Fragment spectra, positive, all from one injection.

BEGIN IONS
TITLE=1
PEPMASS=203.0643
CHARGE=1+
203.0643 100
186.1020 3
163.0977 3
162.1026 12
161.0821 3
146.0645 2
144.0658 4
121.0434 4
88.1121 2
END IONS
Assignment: No annotation. tR 399 s.

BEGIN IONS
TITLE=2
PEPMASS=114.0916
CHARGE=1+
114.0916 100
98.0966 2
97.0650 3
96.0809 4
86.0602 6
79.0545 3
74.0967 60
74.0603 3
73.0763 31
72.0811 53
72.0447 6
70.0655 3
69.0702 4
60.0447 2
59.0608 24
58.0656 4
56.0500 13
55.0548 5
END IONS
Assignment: C6H12NO+; most likely C6H11NO as [M+H]+. No structure assigned. tR 401 s.
Assigned peaks: 114.0916 = precursor; 97.0650 = C6H9O+; 96.0809 = C6H10N+; 86.0602 = C4H8NO+; 79.0545 = C6H7+; 74.0603 = C3H8NO+; 72.0811 = C4H10N+; 72.0447 = C3H6NO+; 70.0655 = C4H8N+; 69.0702 = C5H9+; 58.0656 = C3H8N+; 56.0500 = C3H6N+; 55.0548 = C4H7+

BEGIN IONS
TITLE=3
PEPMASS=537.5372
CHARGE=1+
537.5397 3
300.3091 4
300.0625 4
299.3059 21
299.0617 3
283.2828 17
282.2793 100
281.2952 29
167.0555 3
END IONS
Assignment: [M+H]+ of C34H68N2O2; a weak lead is N-[2-(hexadecanoylamino)ethyl]hexadecanamide, CCCCCCCCCCCCCCCC(=O)NCCNC(=O)CCCCCCCCCCCCCCC or something close to it. Likely class: Fatty Acyls. tR 401 s.
Ranked candidates for C34H68N2O2 [M+H]+: 0.68 N-[2-(hexadecanoylamino)ethyl]hexadecanamide, CCCCCCCCCCCCCCCC(=O)NCCNC(=O)CCCCCCCCCCCCCCC; 0.32 other
Assigned peaks: 537.5397 = precursor; 299.3059 = C18H39N2O+; 282.2793 = C18H36NO+; 281.2952 = C18H37N2+

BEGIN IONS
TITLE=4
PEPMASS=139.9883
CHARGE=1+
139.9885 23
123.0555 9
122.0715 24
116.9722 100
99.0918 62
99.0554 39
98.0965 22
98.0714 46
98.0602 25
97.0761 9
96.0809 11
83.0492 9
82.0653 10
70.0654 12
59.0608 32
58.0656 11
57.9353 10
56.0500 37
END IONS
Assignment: Unknown. tR 403 s.

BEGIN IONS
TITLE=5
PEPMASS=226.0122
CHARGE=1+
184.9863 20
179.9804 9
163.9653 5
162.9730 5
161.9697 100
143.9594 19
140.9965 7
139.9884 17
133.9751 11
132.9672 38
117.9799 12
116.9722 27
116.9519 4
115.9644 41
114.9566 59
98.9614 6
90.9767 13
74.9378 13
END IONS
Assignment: Reads as inorganic or metal-containing ion. tR 405 s.

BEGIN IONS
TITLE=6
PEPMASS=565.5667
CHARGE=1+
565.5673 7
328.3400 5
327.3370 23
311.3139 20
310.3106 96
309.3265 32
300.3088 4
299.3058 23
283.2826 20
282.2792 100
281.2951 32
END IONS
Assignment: Likely N-[2-(hexadecanoylamino)ethyl]octadecanamide, CCCCCCCCCCCCCCCCCC(=O)NCCNC(=O)CCCCCCCCCCCCCCC or a close isomer (C36H72N2O2, [M+H]+). Likely class: Fatty Acyls. tR 406 s.
Ranked candidates for C36H72N2O2 [M+H]+: 0.73 N-[2-(hexadecanoylamino)ethyl]octadecanamide, CCCCCCCCCCCCCCCCCC(=O)NCCNC(=O)CCCCCCCCCCCCCCC; 0.27 other
Assigned peaks: 565.5673 = precursor; 327.3370 = C20H43N2O+; 310.3106 = C20H40NO+; 309.3265 = C20H41N2+; 299.3058 = C18H39N2O+; 282.2792 = C18H36NO+; 281.2951 = C18H37N2+

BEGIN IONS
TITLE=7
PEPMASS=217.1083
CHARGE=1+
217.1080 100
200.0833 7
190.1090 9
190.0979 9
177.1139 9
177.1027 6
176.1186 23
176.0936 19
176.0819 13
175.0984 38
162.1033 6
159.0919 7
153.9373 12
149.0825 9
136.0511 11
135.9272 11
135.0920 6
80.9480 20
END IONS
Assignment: Tentative composition C11H13N4O+. This ion alone may not settle the call. tR 406 s.

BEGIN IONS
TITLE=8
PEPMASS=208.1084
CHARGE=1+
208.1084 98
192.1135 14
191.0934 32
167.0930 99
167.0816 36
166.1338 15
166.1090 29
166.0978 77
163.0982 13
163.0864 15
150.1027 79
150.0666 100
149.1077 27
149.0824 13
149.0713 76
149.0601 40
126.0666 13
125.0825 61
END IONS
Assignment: Tentative composition C10H14N3O2+. This scan alone may not settle the call. tR 408 s.
Assigned peaks: 208.1084 = precursor; 167.0816 = C8H11N2O2+; 166.0978 = C8H12N3O+; 163.0864 = C9H11N2O+; 150.1027 = C8H12N3+; 150.0666 = C7H8N3O+; 149.1077 = C9H13N2+; 149.0713 = C8H9N2O+; 149.0601 = C9H9O2+; 126.0666 = C5H8N3O+

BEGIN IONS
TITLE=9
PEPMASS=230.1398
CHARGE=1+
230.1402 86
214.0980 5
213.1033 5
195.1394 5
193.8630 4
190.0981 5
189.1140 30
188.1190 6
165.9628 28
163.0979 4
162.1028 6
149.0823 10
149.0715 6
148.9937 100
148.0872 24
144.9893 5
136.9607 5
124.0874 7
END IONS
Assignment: Tentative composition C12H16N5+. This ion alone may not settle the call. tR 409 s.

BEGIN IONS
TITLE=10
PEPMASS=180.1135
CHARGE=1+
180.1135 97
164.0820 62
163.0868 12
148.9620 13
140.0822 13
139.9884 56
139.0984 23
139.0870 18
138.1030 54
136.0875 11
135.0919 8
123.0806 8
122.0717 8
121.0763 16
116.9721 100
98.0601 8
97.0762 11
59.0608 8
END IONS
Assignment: Tentative composition C9H14N3O+. This scan alone may not settle the call. tR 410 s.
Assigned peaks: 180.1135 = precursor; 164.0820 = C8H10N3O+; 163.0868 = C9H11N2O+; 140.0822 = C6H10N3O+; 139.0870 = C7H11N2O+; 138.1030 = C7H12N3+; 136.0875 = C7H10N3+; 135.0919 = C8H11N2+; 123.0806 = C8H11O+; 122.0717 = C6H8N3+; 121.0763 = C7H9N2+; 98.0601 = C5H8NO+; 97.0762 = C5H9N2+; 59.0608 = C2H7N2+

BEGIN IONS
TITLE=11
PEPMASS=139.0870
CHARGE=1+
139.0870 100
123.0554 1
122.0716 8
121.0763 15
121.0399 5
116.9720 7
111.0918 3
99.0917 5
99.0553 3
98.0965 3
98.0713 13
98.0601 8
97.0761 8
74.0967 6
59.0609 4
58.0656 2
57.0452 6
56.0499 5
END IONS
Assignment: Tentative composition C7H11N2O+. tR 413 s.
Assigned peaks: 139.0870 = precursor; 123.0554 = C6H7N2O+; 121.0763 = C7H9N2+; 111.0918 = C6H11N2+; 99.0553 = C4H7N2O+; 98.0601 = C5H8NO+; 97.0761 = C5H9N2+; 59.0609 = C2H7N2+; 58.0656 = C3H8N+; 57.0452 = C2H5N2+; 56.0499 = C3H6N+

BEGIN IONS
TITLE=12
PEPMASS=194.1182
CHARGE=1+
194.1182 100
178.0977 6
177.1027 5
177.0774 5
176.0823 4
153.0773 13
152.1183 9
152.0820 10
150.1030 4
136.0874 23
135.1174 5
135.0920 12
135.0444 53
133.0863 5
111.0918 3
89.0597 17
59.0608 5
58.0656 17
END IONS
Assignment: C11H16NO2+; most likely C11H15NO2 as [M+H]+. No structure assigned. This scan alone may not settle the call. tR 414 s.
Assigned peaks: 194.1182 = precursor; 135.1174 = C10H15+; 135.0444 = C8H7O2+; 58.0656 = C3H8N+

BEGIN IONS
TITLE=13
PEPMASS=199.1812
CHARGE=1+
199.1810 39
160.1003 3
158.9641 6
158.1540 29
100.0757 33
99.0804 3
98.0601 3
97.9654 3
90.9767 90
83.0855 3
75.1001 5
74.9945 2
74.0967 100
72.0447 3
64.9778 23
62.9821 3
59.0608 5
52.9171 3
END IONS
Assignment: Tentative composition C11H23N2O+. tR 415 s.
Ranked candidates for C11H22N2O [M+H]+: 0.49 3-cyclohexyl-1,1-diethylurea, CCN(CC)C(=O)NC1CCCCC1; 0.51 other
Assigned peaks: 199.1810 = precursor; 158.1540 = C9H20NO+; 100.0757 = C5H10NO+; 74.0967 = C4H12N+; 59.0608 = C2H7N2+

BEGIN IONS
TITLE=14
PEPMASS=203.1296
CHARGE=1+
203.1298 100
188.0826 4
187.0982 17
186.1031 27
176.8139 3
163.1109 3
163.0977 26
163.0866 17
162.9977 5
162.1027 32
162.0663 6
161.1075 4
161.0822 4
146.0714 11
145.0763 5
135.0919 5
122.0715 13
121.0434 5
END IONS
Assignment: Tentative composition C11H15N4+. This scan alone may not settle the call. tR 415 s.
Assigned peaks: 203.1298 = precursor; 187.0982 = C10H11N4+; 186.1031 = C11H12N3+; 163.1109 = C9H13N3+•; 163.0977 = C8H11N4+; 162.1027 = C9H12N3+; 161.1075 = C10H13N2+; 161.0822 = C8H9N4+; 146.0714 = C8H8N3+; 145.0763 = C9H9N2+; 135.0919 = C8H11N2+; 122.0715 = C6H8N3+

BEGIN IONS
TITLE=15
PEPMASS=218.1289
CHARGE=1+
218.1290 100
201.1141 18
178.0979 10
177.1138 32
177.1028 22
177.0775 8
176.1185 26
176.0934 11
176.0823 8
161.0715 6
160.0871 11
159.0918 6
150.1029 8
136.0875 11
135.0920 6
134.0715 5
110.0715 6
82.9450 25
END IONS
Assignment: Precursor loses C2H2O to 176.1185, C3H6 to 176.0823. Small ions: 160.0871 C9H10N3+, 159.0918 C10H11N2+, 150.1029 C8H12N3+, 136.0875 C7H10N3+, 135.0920 C8H11N2+, 134.0715 C7H8N3+, 110.0715 C5H8N3+. tR 415 s.

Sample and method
Organism or sample type: Mus musculus
Acquired on: Q Exactive
Study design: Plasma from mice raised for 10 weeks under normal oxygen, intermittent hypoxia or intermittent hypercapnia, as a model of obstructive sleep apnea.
Material: blood plasma
Time: 10 weeks
Title: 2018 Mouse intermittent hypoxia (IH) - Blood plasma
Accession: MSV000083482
